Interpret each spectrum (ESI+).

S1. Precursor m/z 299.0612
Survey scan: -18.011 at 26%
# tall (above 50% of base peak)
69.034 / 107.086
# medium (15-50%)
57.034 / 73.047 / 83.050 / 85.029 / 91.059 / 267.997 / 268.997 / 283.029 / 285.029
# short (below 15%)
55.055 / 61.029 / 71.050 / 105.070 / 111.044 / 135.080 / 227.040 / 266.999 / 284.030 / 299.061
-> By mass alone: 85.029 C4H5O2+, 83.050 C5H7O+. RT 297 s. Energy setting: 55.

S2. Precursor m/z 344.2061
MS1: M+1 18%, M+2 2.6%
# tall (above 50% of base peak)
69.034 [C4H5O+] / 107.086 [C8H11+]
# medium (15-50%)
83.050 [C5H7O+] / 135.080 [C9H11O+]
# short (below 15%)
54.945 / 57.035 / 69.055 / 85.029 [C4H5O2+] / 91.055 [C7H7+] / 98.019 / 99.977 / 111.044 [C6H7O2+] / 226.816 / 238.180 [C14H24NO2+] / 248.242 / 326.105
-> C17H30NO6+; most likely C17H26O6 as [M+NH4]+. No structure assigned. (p = 0.85). RT 293 s. Energy setting: 55.

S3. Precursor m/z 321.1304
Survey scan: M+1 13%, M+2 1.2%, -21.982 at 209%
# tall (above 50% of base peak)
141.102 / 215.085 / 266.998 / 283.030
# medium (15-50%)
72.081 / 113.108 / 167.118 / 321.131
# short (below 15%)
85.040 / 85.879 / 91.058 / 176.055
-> The ion is C15H22NaO6+. Another ion of the same compound would help confirm this. Some main peaks are unassigned, so the spectrum may be mixed. RT 294 s. Energy setting: 55.

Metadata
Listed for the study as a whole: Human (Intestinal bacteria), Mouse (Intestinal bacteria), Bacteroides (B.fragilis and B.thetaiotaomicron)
MS platform: Thermo Q-Exactive HF
Treatment: 13C-labelled inulin tracer
Material: culture medium supernatant
Time: 24 h
Method: Fmoc-derivatization-LC-HRMS
Study: Investigation of polyamine biosynthesis and metabolism in gut microbiome by stale isotope resolved metabolomics
Repository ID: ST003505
